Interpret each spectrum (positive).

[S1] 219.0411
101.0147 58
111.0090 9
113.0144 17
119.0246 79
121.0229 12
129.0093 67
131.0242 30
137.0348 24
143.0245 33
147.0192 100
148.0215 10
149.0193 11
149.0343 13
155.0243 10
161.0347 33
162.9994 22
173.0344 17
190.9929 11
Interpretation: Neutral losses: CH2O2 to 173.0344. Small ions: 111.0090 C5H3O3+. tR 19 s.

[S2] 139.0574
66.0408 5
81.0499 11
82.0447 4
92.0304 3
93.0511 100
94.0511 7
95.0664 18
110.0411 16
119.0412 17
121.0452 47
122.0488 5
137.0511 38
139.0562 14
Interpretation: Neutral losses: CO2 to 95.0664, CH2O2 to 93.0511. tR 21 s.

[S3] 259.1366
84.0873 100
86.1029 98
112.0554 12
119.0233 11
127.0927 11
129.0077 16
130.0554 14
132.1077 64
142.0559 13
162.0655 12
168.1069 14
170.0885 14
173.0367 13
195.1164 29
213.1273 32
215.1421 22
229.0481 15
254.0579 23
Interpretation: Neutral losses: C5H8O4 to 127.0927. tR 34 s.

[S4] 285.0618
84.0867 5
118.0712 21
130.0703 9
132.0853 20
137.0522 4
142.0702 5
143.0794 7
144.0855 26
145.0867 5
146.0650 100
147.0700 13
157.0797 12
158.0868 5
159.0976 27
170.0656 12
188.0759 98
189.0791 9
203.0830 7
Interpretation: Candidate ion formulas, none certain: C10H13ClF3N2O2+ (score 0.48, explains 61%). tR 81 s.

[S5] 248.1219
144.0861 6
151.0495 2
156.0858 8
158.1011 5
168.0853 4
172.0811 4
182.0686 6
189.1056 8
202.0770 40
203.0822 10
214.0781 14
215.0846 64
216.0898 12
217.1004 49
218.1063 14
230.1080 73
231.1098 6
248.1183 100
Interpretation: Reads as metal adduct ion. Confidence 0.51. tR 159 s.

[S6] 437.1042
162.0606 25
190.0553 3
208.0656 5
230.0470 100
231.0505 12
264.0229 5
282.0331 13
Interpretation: Candidate ion formulas, none certain: C19H21N2O8S+ (score 0.13, explains 97%). tR 168 s.

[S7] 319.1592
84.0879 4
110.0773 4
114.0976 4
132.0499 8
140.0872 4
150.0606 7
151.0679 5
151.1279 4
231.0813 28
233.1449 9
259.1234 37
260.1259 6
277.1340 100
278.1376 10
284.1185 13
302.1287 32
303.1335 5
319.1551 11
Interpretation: Reads as metal adduct ion. Confidence 0.55. tR 177 s.

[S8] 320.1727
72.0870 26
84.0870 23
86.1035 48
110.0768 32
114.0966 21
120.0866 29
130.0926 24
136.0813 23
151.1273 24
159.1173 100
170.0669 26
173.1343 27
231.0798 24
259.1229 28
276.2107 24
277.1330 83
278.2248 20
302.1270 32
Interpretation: Small ions: 173.1343 C13H17+. tR 181 s.

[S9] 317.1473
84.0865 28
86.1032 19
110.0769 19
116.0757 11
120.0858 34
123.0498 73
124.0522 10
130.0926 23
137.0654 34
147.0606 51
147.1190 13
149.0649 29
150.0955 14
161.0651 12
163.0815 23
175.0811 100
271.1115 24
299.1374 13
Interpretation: Ion formula probably C15H22N2NaO4+. This ion alone may not settle the call. tR 194 s.

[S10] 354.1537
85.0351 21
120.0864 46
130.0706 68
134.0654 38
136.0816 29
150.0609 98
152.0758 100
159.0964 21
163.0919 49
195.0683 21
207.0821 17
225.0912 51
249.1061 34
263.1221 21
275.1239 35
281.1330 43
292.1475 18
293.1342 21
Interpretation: No confident match or formula. tR 197 s.

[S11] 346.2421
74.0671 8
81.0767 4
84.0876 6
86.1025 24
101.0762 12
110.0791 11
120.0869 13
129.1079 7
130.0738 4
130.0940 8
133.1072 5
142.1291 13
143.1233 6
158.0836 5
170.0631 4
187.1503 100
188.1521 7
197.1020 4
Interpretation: Ion formula probably C21H32NO3+. A better scan would help confirm this. Confidence 0.63. tR 201 s.
Annotated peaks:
  158.0836 C7H12NO3+
  187.1503 C14H19+

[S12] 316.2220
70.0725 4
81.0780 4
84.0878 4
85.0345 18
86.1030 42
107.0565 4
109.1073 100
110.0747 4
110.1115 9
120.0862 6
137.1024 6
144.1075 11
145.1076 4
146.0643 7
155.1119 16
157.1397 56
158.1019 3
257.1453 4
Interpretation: Ion formula probably C15H30N3O4+. A better scan would help confirm this. Some main peaks are unassigned, so the spectrum may be mixed. tR 202 s.

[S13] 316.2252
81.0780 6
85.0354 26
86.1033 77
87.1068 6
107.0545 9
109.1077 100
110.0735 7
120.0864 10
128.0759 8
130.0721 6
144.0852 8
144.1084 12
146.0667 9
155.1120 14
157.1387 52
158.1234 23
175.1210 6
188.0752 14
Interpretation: Ion formula probably C15H30N3O4+. A better scan would help confirm this. Some main peaks are unassigned, so the spectrum may be mixed. tR 204 s.

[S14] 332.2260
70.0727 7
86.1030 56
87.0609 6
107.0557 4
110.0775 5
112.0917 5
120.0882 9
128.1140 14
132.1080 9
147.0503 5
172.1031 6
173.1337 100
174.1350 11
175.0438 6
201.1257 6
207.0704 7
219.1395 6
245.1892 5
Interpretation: Ion formula probably C20H30NO3+. This spectrum alone may not be enough to confirm it. Confidence 0.53. tR 207 s.
Annotated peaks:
  173.1337 C13H17+
  219.1395 C14H19O2+
  245.1892 C17H25O+

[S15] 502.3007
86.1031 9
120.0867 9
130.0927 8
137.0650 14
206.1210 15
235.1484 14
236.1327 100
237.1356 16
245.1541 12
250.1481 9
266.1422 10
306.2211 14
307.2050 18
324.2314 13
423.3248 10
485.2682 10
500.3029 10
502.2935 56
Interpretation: Candidate ion formulas, none certain: C29H44NO4S+ (score 0.16, explains 72%). tR 217 s.

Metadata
Organism: Mus musculus
Instrument: impact
Preparation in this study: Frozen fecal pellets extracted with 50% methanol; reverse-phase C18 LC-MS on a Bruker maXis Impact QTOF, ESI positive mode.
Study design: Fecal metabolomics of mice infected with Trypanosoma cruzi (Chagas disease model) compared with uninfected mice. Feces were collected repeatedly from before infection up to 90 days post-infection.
Material: feces
Infection phase: pre
Extract: 50% methanol
Latitude and longitude as deposited: 32.84 N, 117.26 W
Method: LC-MS C18 positive ESI, maXis Impact
Treatment: Trypanosoma cruzi infection (CL+Luc)
Health: Chagas disease (infected)
Time: day 0 post-infection
